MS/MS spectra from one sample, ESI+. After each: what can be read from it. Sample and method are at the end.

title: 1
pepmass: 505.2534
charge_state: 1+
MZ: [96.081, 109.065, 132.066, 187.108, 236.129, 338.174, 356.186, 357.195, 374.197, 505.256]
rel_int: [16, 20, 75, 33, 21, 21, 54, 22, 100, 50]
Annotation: Likely formula C26H36N2O8 ([M+H]+, ion C26H37N2O8+). Class: Organooxygen compounds. Observed at 122 s.
Fragment ions: 505.256 C26H37N2O8+ precursor; 374.197 C21H28NO5+ loss of C5H9NO3; 357.195 C24H25N2O+ loss of C2H12O7; 356.186 C21H26NO4+ loss of C5H11NO4; 338.174 C21H24NO3+ loss of C5H13NO5; 236.129 C13H18NO3+; 187.108 C8H15N2O3+; 132.066 C5H10NO3+; 109.065 C7H9O+; 96.081 C6H10N+

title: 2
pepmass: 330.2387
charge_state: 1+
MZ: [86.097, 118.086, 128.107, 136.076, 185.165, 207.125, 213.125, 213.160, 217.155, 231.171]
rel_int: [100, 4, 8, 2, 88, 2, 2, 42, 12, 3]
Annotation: Tentatively Ile-Val-Val, CCC(C)C(N)C(=O)NC(C(=O)NC(C(=O)O)C(C)C)C(C)C or a related isomer (C16H31N3O4, [M+H]+). Class: Polypeptides. Observed at 122 s.
Fragment ions: 217.155 C10H21N2O3+ loss of C6H11NO; 213.160 C11H21N2O2+ loss of C5H11NO2; 185.165 C10H21N2O+ loss of C6H11NO3; 128.107 C7H14NO+; 118.086 C5H12NO2+; 86.097 C5H12N+
Structure candidates for C16H31N3O4 [M+H]+, most likely first: 22% Ile-Val-Val, CCC(C)C(N)C(=O)NC(C(=O)NC(C(=O)O)C(C)C)C(C)C; 19% Leu-Val-Val, CC(C)CC(N)C(=O)NC(C(=O)NC(C(=O)O)C(C)C)C(C)C; 3% Val-Leu-Val, CC(C)CC(NC(=O)C(N)C(C)C)C(=O)NC(C(=O)O)C(C)C; 56% none of these

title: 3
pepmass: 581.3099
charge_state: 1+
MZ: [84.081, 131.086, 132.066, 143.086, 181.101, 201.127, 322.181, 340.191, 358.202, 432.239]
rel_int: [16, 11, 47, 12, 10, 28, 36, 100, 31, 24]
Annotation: Likely formula C29H44N2O10 ([M+H]+, ion C29H45N2O10+). Observed at 126 s.
Fragment ions: 432.239 C24H34NO6+ loss of C5H11NO4; 358.202 C21H28NO4+; 340.191 C21H26NO3+; 201.127 C14H17O+; 181.101 C14H13+; 143.086 C11H11+; 132.066 C5H10NO3+; 131.086 C10H11+; 84.081 C5H10N+

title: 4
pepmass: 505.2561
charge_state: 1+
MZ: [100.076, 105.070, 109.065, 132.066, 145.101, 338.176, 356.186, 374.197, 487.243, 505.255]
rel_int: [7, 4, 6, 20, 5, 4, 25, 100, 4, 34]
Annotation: Likely formula C26H36N2O8 ([M+H]+, ion C26H37N2O8+). Class: Organooxygen compounds. Observed at 126 s.
Fragment ions: 505.255 C26H37N2O8+ precursor; 374.197 C21H28NO5+ loss of C5H9NO3; 356.186 C21H26NO4+ loss of C5H11NO4; 338.176 C21H24NO3+ loss of C5H13NO5; 145.101 C11H13+; 132.066 C5H10NO3+; 109.065 C7H9O+; 100.076 C5H10NO+

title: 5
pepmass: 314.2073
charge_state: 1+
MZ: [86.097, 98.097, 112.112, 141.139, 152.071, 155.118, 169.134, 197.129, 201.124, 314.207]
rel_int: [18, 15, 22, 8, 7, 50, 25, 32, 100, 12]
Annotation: Likely formula C15H27N3O4 ([M+H]+, ion C15H28N3O4+). Observed at 127 s.
Fragment ions: 314.207 C15H28N3O4+ precursor; 201.124 C9H17N2O3+ loss of C6H11NO; 197.129 C10H17N2O2+ loss of C5H11NO2; 169.134 C9H17N2O+ loss of C6H11NO3; 155.118 C8H15N2O+ loss of C7H13NO3; 152.071 C8H10NO2+ loss of C7H18N2O2; 141.139 C8H17N2+ loss of C7H11NO4; 112.112 C7H14N+; 98.097 C6H12N+; 86.097 C5H12N+
Structure candidates for C15H27N3O4 [M+H]+, most likely first: 11% CC(C)CC(N)C(=O)N1CCC(C(=O)NC(C)C(=O)O)CC1; 89% none of these

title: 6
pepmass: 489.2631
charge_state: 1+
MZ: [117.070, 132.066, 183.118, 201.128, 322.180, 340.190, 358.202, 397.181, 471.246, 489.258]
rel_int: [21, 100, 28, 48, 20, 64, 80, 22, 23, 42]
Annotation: Likely formula C26H36N2O7 ([M+H]+, ion C26H37N2O7+). Class: Organooxygen compounds. Observed at 129 s.
Fragment ions: 489.258 C26H37N2O7+ precursor; 358.202 C21H28NO4+ loss of C5H9NO3; 340.190 C21H26NO3+ loss of C5H11NO4; 322.180 C21H24NO2+ loss of C5H13NO5; 201.128 C14H17O+; 183.118 C14H15+; 132.066 C5H10NO3+; 117.070 C9H9+
Structure candidates for C26H38N2O8 [M+H-H2O]+, most likely first: 10% Macrotermycin C, CC1CNC(=O)C=CC=CC(C)(O)C(OC2OCC(O)C(O)C2N)C=CC=CC=CC=CC(O)C1O; 90% none of these

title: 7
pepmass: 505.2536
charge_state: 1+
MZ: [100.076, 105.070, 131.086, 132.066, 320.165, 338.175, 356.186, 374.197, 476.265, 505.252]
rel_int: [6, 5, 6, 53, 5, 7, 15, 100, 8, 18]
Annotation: Likely formula C26H36N2O8 ([M+H]+, ion C26H37N2O8+). Class: Organooxygen compounds. Observed at 132 s.
Fragment ions: 505.252 C26H37N2O8+ precursor; 374.197 C21H28NO5+ loss of C5H9NO3; 356.186 C21H26NO4+ loss of C5H11NO4; 338.175 C21H24NO3+ loss of C5H13NO5; 132.066 C5H10NO3+; 131.086 C10H11+; 105.070 C8H9+; 100.076 C5H10NO+

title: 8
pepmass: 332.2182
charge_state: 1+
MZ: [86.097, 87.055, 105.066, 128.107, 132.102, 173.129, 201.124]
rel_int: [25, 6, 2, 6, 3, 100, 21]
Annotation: Tentatively Ser-Ile-Leu, CCC(C)C(NC(=O)C(N)CO)C(=O)NC(CC(C)C)C(=O)O or a related isomer (C15H29N3O5, [M+H]+). Class: Carboxylic acids and derivatives. Observed at 133 s.
Fragment ions: 201.124 C9H17N2O3+ loss of C6H13NO2; 173.129 C8H17N2O2+ loss of C7H13NO3; 128.107 C7H14NO+; 87.055 C3H7N2O+; 86.097 C5H12N+
Structure candidates for C15H29N3O5 [M+H]+, most likely first: 16% Ser-Ile-Ile, CCC(C)C(NC(=O)C(NC(=O)C(N)CO)C(C)CC)C(=O)O; 10% Ser-Ile-Leu, CCC(C)C(NC(=O)C(N)CO)C(=O)NC(CC(C)C)C(=O)O; 4% Ser-Leu-Leu, CC(C)CC(NC(=O)C(CC(C)C)NC(=O)C(N)CO)C(=O)O; 4% Ser-Leu-Ile, CCC(C)C(NC(=O)C(CC(C)C)NC(=O)C(N)CO)C(=O)O; 66% none of these

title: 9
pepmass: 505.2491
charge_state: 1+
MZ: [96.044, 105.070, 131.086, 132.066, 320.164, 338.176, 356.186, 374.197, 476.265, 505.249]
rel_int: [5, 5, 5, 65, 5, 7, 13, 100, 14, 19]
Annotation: By mass alone: 132.066 C5H10NO3+, 105.070 C8H9+. Tentative formulas, best first: C25H37N4O5S+ 0.14. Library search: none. Observed at 133 s.

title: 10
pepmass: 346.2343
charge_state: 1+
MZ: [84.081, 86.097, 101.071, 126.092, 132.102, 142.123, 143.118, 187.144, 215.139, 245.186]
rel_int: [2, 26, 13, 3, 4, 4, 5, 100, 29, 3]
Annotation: Tentatively Thr-Ile-Leu, CCC(C)C(NC(=O)C(N)C(C)O)C(=O)NC(CC(C)C)C(=O)O or a related isomer (C16H31N3O5, [M+H]+). Class: Polypeptides. Observed at 134 s.
Fragment ions: 215.139 C10H19N2O3+ loss of C6H13NO2; 187.144 C9H19N2O2+ loss of C7H13NO3; 143.118 C7H15N2O+; 101.071 C4H9N2O+; 86.097 C5H12N+
Structure candidates for C16H31N3O5 [M+H]+, most likely first: 9% Thr-Ile-Leu, CCC(C)C(NC(=O)C(N)C(C)O)C(=O)NC(CC(C)C)C(=O)O; 5% Thr-Ile-Ile, CCC(C)C(NC(=O)C(NC(=O)C(N)C(C)O)C(C)CC)C(=O)O; 5% Thr-Leu-Leu, CC(C)CC(NC(=O)C(CC(C)C)NC(=O)C(N)C(C)O)C(=O)O; 4% Thr-Leu-Ile, CCC(C)C(NC(=O)C(CC(C)C)NC(=O)C(N)C(C)O)C(=O)O; 77% none of these

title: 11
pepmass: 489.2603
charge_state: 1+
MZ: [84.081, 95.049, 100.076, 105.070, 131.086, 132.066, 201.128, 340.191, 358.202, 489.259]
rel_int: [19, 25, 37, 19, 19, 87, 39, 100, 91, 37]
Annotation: Composition C26H37N2O7+; not identified further. Class: Organooxygen compounds. Observed at 134 s.
Fragment ions: 489.259 C26H37N2O7+ precursor; 358.202 C21H28NO4+ loss of C5H9NO3; 340.191 C21H26NO3+ loss of C5H11NO4; 201.128 C14H17O+; 132.066 C5H10NO3+; 131.086 C10H11+; 105.070 C8H9+; 100.076 C5H10NO+; 95.049 C6H7O+; 84.081 C5H10N+
Structure candidates for C26H38N2O8 [M+H-H2O]+, most likely first: 24% Macrotermycin D, CC1CNC(=O)C2C3C=CC(C)(O)C(OC4OCC(O)C(O)C4N)C=CC=CC3C=CC2C(O)C1O; 8% Macrotermycin C, CC1CNC(=O)C=CC=CC(C)(O)C(OC2OCC(O)C(O)C2N)C=CC=CC=CC=CC(O)C1O; 68% none of these

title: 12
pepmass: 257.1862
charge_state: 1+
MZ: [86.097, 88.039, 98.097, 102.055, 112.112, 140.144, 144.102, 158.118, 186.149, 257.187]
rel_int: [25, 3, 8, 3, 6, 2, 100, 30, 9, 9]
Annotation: Likely formula C13H24N2O3 ([M+H]+, ion C13H25N2O3+). Class: Carboxylic acids and derivatives. Observed at 135 s.
Fragment ions: 257.187 C13H25N2O3+ precursor; 186.149 C10H20NO2+ loss of C3H5NO; 158.118 C8H16NO2+ loss of C5H9NO; 144.102 C7H14NO2+ loss of C6H11NO; 112.112 C7H14N+ loss of C6H11NO3; 98.097 C6H12N+ loss of C7H13NO3; 86.097 C5H12N+ loss of C8H13NO3

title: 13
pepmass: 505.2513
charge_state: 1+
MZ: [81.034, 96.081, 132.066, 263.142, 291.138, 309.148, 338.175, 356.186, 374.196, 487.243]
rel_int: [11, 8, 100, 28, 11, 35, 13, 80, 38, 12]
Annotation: By mass alone: 132.066 C5H10NO3+, 96.081 C6H10N+, 81.034 C5H5O+. Tentative formulas, best first: C21H37N4O10+ 0.17. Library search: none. Observed at 137 s.

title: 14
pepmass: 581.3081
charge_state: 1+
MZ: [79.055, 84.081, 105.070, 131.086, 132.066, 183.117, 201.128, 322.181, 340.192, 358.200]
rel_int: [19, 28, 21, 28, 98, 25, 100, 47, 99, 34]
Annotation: Likely formula C29H44N2O10 ([M+H]+, ion C29H45N2O10+). Observed at 139 s.
Fragment ions: 340.192 C21H26NO3+; 201.128 C14H17O+; 183.117 C14H15+; 132.066 C5H10NO3+; 131.086 C10H11+; 105.070 C8H9+; 84.081 C5H10N+; 79.055 C6H7+

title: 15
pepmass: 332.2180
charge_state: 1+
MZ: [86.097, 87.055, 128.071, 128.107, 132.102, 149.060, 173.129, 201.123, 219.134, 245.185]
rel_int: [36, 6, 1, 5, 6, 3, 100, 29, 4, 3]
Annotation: Tentatively Ser-Ile-Leu, CCC(C)C(NC(=O)C(N)CO)C(=O)NC(CC(C)C)C(=O)O or a related isomer (C15H29N3O5, [M+H]+). Class: Carboxylic acids and derivatives. Observed at 139 s.
Fragment ions: 219.134 C9H19N2O4+ loss of C6H11NO; 201.123 C9H17N2O3+ loss of C6H13NO2; 173.129 C8H17N2O2+ loss of C7H13NO3; 132.102 C6H14NO2+; 128.107 C7H14NO+; 87.055 C3H7N2O+; 86.097 C5H12N+
Structure candidates for C15H29N3O5 [M+H]+, most likely first: 16% Ser-Ile-Ile, CCC(C)C(NC(=O)C(NC(=O)C(N)CO)C(C)CC)C(=O)O; 10% Ser-Ile-Leu, CCC(C)C(NC(=O)C(N)CO)C(=O)NC(CC(C)C)C(=O)O; 4% Ser-Leu-Leu, CC(C)CC(NC(=O)C(CC(C)C)NC(=O)C(N)CO)C(=O)O; 4% Ser-Leu-Ile, CCC(C)C(NC(=O)C(CC(C)C)NC(=O)C(N)CO)C(=O)O; 66% none of these

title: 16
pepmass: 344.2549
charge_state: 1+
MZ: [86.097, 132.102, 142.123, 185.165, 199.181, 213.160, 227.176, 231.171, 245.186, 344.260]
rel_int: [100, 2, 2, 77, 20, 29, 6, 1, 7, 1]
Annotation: Tentatively Val-Leu-Ile, CCC(C)C(NC(=O)C(CC(C)C)NC(=O)C(N)C(C)C)C(=O)O or a related isomer (C17H33N3O4, [M+H]+). Class: Polypeptides. Observed at 141 s.
Fragment ions: 245.186 C12H25N2O3+ loss of C5H9NO; 227.176 C12H23N2O2+ loss of C5H11NO2; 213.160 C11H21N2O2+ loss of C6H13NO2; 199.181 C11H23N2O+ loss of C6H11NO3; 185.165 C10H21N2O+ loss of C7H13NO3; 86.097 C5H12N+

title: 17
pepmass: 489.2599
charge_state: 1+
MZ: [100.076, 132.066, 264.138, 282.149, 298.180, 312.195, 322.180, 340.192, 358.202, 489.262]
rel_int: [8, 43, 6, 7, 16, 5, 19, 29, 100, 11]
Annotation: Composition C26H37N2O7+; not identified further. Class: Organooxygen compounds. Observed at 141 s.
Fragment ions: 489.262 C26H37N2O7+ precursor; 358.202 C21H28NO4+ loss of C5H9NO3; 340.192 C21H26NO3+ loss of C5H11NO4; 322.180 C21H24NO2+ loss of C5H13NO5; 312.195 C20H26NO2+ loss of C6H11NO5; 298.180 C19H24NO2+ loss of C7H13NO5; 282.149 C18H20NO2+; 264.138 C18H18NO+; 132.066 C5H10NO3+; 100.076 C5H10NO+
Structure candidates for C26H38N2O8 [M+H-H2O]+, most likely first: 24% Macrotermycin D, CC1CNC(=O)C2C3C=CC(C)(O)C(OC4OCC(O)C(O)C4N)C=CC=CC3C=CC2C(O)C1O; 8% Macrotermycin C, CC1CNC(=O)C=CC=CC(C)(O)C(OC2OCC(O)C(O)C2N)C=CC=CC=CC=CC(O)C1O; 68% none of these

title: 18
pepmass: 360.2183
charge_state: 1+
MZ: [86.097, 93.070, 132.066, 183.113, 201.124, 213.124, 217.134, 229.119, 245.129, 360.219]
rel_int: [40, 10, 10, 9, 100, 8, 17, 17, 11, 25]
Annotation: By mass alone: 132.066 C5H10NO3+, 93.070 C7H9+, 86.097 C5H12N+. No confident formula. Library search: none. Observed at 143 s.

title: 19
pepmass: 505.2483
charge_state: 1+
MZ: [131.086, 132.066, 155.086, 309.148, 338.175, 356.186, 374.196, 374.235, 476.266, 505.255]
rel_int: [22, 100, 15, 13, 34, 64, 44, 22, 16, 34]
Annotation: Likely formula C24H33N5O7 ([M+H]+, ion C24H34N5O7+). What was isolated is the M+1 isotope of that ion. Observed at 144 s.

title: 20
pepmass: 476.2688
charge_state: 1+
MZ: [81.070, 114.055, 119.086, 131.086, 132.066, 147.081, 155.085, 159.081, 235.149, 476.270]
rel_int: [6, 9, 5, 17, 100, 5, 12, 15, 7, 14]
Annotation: By mass alone: 155.085 C12H11+, 132.066 C5H10NO3+, 131.086 C10H11+, 119.086 C9H11+, 114.055 C5H8NO2+, 81.070 C6H9+. Tentative formulas, best first: C23H42NO7S+ 0.29. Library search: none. Observed at 144 s.

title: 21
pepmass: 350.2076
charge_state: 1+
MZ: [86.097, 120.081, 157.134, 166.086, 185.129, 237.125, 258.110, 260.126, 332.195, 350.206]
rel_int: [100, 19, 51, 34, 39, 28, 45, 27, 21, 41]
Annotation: Tentatively Ile-Ala-Phe, CCC(C)C(N)C(=O)NC(C)C(=O)NC(Cc1ccccc1)C(=O)O or a related isomer (C18H27N3O4, [M+H]+). Class: Polypeptides. Observed at 146 s.
Fragment ions: 350.206 C18H28N3O4+ precursor; 237.125 C12H17N2O3+ loss of C6H11NO; 185.129 C9H17N2O2+ loss of C9H11NO2; 166.086 C9H12NO2+ loss of C9H16N2O2; 157.134 C8H17N2O+ loss of C10H11NO3; 120.081 C8H10N+; 86.097 C5H12N+
Structure candidates for C18H27N3O4 [M+H]+, most likely first: 70% Ile-Ala-Phe, CCC(C)C(N)C(=O)NC(C)C(=O)NC(Cc1ccccc1)C(=O)O; 6% Leu-Ala-Phe, CC(C)CC(N)C(=O)NC(C)C(=O)NC(Cc1ccccc1)C(=O)O; 24% none of these

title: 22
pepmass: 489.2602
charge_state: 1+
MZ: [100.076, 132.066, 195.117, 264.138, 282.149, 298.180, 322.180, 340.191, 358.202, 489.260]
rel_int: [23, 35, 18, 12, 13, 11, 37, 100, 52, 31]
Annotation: Composition C26H37N2O7+; not identified further. Class: Organooxygen compounds. Observed at 147 s.
Fragment ions: 489.260 C26H37N2O7+ precursor; 358.202 C21H28NO4+ loss of C5H9NO3; 340.191 C21H26NO3+ loss of C5H11NO4; 322.180 C21H24NO2+ loss of C5H13NO5; 298.180 C19H24NO2+ loss of C7H13NO5; 282.149 C18H20NO2+; 264.138 C18H18NO+; 195.117 C15H15+; 132.066 C5H10NO3+; 100.076 C5H10NO+
Structure candidates for C26H38N2O8 [M+H-H2O]+, most likely first: 24% Macrotermycin D, CC1CNC(=O)C2C3C=CC(C)(O)C(OC4OCC(O)C(O)C4N)C=CC=CC3C=CC2C(O)C1O; 8% Macrotermycin C, CC1CNC(=O)C=CC=CC(C)(O)C(OC2OCC(O)C(O)C2N)C=CC=CC=CC=CC(O)C1O; 68% none of these

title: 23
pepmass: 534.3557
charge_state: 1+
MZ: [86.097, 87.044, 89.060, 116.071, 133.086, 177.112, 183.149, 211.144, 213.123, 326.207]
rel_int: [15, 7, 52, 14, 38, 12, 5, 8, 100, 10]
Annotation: Ion formula probably C29H48N3O6+. Observed at 151 s.
Fragment ions: 326.207 C16H28N3O4+; 213.123 C10H17N2O3+; 211.144 C11H19N2O2+; 183.149 C10H19N2O+; 116.071 C5H10NO2+; 87.044 C4H7O2+; 86.097 C5H12N+

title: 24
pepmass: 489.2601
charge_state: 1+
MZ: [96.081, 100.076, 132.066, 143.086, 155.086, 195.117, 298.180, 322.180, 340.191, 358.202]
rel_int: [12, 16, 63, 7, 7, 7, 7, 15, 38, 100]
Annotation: Composition C26H37N2O7+; not identified further. Class: Organooxygen compounds. Observed at 153 s.
Fragment ions: 358.202 C21H28NO4+ loss of C5H9NO3; 340.191 C21H26NO3+ loss of C5H11NO4; 322.180 C21H24NO2+ loss of C5H13NO5; 298.180 C19H24NO2+ loss of C7H13NO5; 195.117 C15H15+; 155.086 C12H11+; 143.086 C11H11+; 132.066 C5H10NO3+; 100.076 C5H10NO+; 96.081 C6H10N+
Structure candidates for C26H38N2O8 [M+H-H2O]+, most likely first: 24% Macrotermycin D, CC1CNC(=O)C2C3C=CC(C)(O)C(OC4OCC(O)C(O)C4N)C=CC=CC3C=CC2C(O)C1O; 8% Macrotermycin C, CC1CNC(=O)C=CC=CC(C)(O)C(OC2OCC(O)C(O)C2N)C=CC=CC=CC=CC(O)C1O; 68% none of these

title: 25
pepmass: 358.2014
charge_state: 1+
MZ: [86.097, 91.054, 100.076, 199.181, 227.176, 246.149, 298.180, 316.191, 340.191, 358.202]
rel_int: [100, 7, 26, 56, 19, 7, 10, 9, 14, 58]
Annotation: Composition C21H28NO4+; not identified further. This scan alone may not settle the call. Observed at 154 s.
Fragment ions: 358.202 C21H28NO4+ precursor; 340.191 C21H26NO3+ loss of H2O; 316.191 C19H26NO3+ loss of C2H2O; 298.180 C19H24NO2+ loss of C2H4O2; 246.149 C15H20NO2+ loss of C6H8O2; 100.076 C5H10NO+; 91.054 C7H7+; 86.097 C5H12N+

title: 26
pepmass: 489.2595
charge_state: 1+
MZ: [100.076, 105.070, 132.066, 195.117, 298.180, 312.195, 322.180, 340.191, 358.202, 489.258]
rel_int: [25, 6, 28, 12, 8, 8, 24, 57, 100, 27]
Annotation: Composition C26H37N2O7+; not identified further. Class: Organooxygen compounds. Observed at 158 s.
Fragment ions: 489.258 C26H37N2O7+ precursor; 358.202 C21H28NO4+ loss of C5H9NO3; 340.191 C21H26NO3+ loss of C5H11NO4; 322.180 C21H24NO2+ loss of C5H13NO5; 312.195 C20H26NO2+ loss of C6H11NO5; 298.180 C19H24NO2+ loss of C7H13NO5; 195.117 C15H15+; 132.066 C5H10NO3+; 105.070 C8H9+; 100.076 C5H10NO+
Structure candidates for C26H38N2O8 [M+H-H2O]+, most likely first: 24% Macrotermycin D, CC1CNC(=O)C2C3C=CC(C)(O)C(OC4OCC(O)C(O)C4N)C=CC=CC3C=CC2C(O)C1O; 8% Macrotermycin C, CC1CNC(=O)C=CC=CC(C)(O)C(OC2OCC(O)C(O)C2N)C=CC=CC=CC=CC(O)C1O; 68% none of these

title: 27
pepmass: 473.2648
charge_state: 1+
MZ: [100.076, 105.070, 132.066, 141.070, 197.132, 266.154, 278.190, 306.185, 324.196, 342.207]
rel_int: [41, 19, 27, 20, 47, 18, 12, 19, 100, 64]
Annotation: Likely formula C26H36N2O6 ([M+H]+, ion C26H37N2O6+). Class: Organooxygen compounds. Observed at 159 s.
Fragment ions: 342.207 C21H28NO3+ loss of C5H9NO3; 324.196 C21H26NO2+ loss of C5H11NO4; 306.185 C21H24NO+ loss of C5H13NO5; 278.190 C20H24N+ loss of C6H13NO6; 266.154 C18H20NO+; 197.132 C15H17+; 141.070 C11H9+; 132.066 C5H10NO3+; 105.070 C8H9+; 100.076 C5H10NO+
Structure candidates for C26H36N2O6 [M+H]+, most likely first: 10% Macrotermycin A, CC1C=CC=CC=CC=CC=CC(OC2OCC(O)C(O)C2N)C(C)(O)C=CC=CC(=O)NC1; 8% Macrotermycin B, CC1C=CC=CC2C=CC3C=CC(OC4OCC(O)C(O)C4N)C4(C)OC(CC(=O)NC1)C2C34; 82% none of these

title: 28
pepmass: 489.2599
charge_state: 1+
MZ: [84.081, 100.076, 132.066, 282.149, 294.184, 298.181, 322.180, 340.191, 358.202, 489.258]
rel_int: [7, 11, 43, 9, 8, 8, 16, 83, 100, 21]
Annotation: Composition C26H37N2O7+; not identified further. Class: Organooxygen compounds. Observed at 164 s.
Fragment ions: 489.258 C26H37N2O7+ precursor; 358.202 C21H28NO4+ loss of C5H9NO3; 340.191 C21H26NO3+ loss of C5H11NO4; 322.180 C21H24NO2+ loss of C5H13NO5; 298.181 C19H24NO2+ loss of C7H13NO5; 282.149 C18H20NO2+; 132.066 C5H10NO3+; 100.076 C5H10NO+; 84.081 C5H10N+
Structure candidates for C26H38N2O8 [M+H-H2O]+, most likely first: 24% Macrotermycin D, CC1CNC(=O)C2C3C=CC(C)(O)C(OC4OCC(O)C(O)C4N)C=CC=CC3C=CC2C(O)C1O; 8% Macrotermycin C, CC1CNC(=O)C=CC=CC(C)(O)C(OC2OCC(O)C(O)C2N)C=CC=CC=CC=CC(O)C1O; 68% none of these

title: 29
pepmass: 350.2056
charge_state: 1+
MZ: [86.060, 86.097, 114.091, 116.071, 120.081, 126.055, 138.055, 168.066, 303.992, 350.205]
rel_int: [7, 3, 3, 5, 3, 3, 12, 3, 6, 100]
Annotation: By mass alone: 168.066 C8H10NO3+, 138.055 C7H8NO2+, 120.081 C8H10N+, 116.071 C5H10NO2+, 86.097 C5H12N+, 86.060 C4H8NO+. No confident formula. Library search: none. Observed at 166 s.

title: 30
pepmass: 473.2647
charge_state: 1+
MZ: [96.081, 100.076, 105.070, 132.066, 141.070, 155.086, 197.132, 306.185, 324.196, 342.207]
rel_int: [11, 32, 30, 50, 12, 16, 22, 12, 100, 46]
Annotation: Likely formula C26H36N2O6 ([M+H]+, ion C26H37N2O6+). Class: Organooxygen compounds. Observed at 167 s.
Fragment ions: 342.207 C21H28NO3+ loss of C5H9NO3; 324.196 C21H26NO2+ loss of C5H11NO4; 306.185 C21H24NO+ loss of C5H13NO5; 197.132 C15H17+; 155.086 C12H11+; 141.070 C11H9+; 132.066 C5H10NO3+; 105.070 C8H9+; 100.076 C5H10NO+; 96.081 C6H10N+
Structure candidates for C26H36N2O6 [M+H]+, most likely first: 10% Macrotermycin A, CC1C=CC=CC=CC=CC=CC(OC2OCC(O)C(O)C2N)C(C)(O)C=CC=CC(=O)NC1; 8% Macrotermycin B, CC1C=CC=CC2C=CC3C=CC(OC4OCC(O)C(O)C4N)C4(C)OC(CC(=O)NC1)C2C34; 82% none of these

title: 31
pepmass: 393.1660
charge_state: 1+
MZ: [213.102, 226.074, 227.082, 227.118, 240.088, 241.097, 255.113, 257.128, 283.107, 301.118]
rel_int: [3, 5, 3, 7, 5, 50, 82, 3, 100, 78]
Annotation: Tentative formulas, best first: C19H25N2O7+ 0.71. Top candidate: [M+H]+ of C19H24N2O7. Under C19H25N2O7+: fragments: 301.118 C16H17N2O4+, 283.107 C16H15N2O3+, 255.113 C15H15N2O2+, 241.097 C14H13N2O2+, 240.088 C11H14NO5+, 227.118 C14H15N2O+. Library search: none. Observed at 168 s.

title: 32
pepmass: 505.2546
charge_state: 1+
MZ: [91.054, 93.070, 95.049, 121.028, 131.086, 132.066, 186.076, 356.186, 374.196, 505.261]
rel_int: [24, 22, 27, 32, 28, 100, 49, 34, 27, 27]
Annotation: Likely formula C26H36N2O8 ([M+H]+, ion C26H37N2O8+). Class: Organooxygen compounds. Observed at 168 s.
Fragment ions: 505.261 C26H37N2O8+ precursor; 374.196 C21H28NO5+ loss of C5H9NO3; 356.186 C21H26NO4+ loss of C5H11NO4; 186.076 C8H12NO4+; 132.066 C5H10NO3+; 131.086 C10H11+; 121.028 C7H5O2+; 95.049 C6H7O+; 93.070 C7H9+; 91.054 C7H7+

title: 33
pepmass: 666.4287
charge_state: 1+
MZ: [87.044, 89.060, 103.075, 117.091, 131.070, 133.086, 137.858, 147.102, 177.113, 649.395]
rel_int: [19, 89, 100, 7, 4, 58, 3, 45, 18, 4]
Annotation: [M+NH4]+ of C29H60O15, probably COCCOCCOCCOCCOCCOCCOCCOCCOCCOCCOCCOCCOCCOCCO. Class: Organooxygen compounds. Observed at 168 s.
Fragment ions: 177.113 C8H17O4+; 147.102 C7H15O3+ (*CCOCCOCCOC); 133.086 C6H13O3+; 117.091 C6H13O2+; 103.075 C5H11O2+ (*CCOCCOC); 89.060 C4H9O2+; 87.044 C4H7O2+
Structure candidates for C29H60O15 [M+NH4]+, most likely first: 71% COCCOCCOCCOCCOCCOCCOCCOCCOCCOCCOCCOCCOCCOCCO; 29% none of these

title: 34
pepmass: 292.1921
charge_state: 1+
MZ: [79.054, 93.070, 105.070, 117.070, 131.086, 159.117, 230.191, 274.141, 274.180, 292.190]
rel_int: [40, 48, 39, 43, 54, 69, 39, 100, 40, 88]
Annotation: Composition C17H26NO3+; not identified further. Observed at 169 s.
Fragment ions: 292.190 C17H26NO3+ precursor; 274.180 C17H24NO2+ loss of H2O; 230.191 C16H24N+ loss of CH2O3; 159.117 C12H15+ loss of C5H11NO3; 131.086 C10H11+ loss of C7H15NO3; 117.070 C9H9+ loss of C8H17NO3; 105.070 C8H9+ loss of C9H17NO3; 93.070 C7H9+ loss of C10H17NO3; 79.054 C6H7+

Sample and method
Organism or sample type: Amycolatopsis
Mass spectrometer: Q-Exactive
Preparation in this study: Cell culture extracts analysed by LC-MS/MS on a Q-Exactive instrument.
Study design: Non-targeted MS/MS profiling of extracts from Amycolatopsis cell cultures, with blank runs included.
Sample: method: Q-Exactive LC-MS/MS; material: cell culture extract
Title: Amycolatopsis Extracts
Tags: Amycolatopsis, LC-MS/MS, extracts
MassIVE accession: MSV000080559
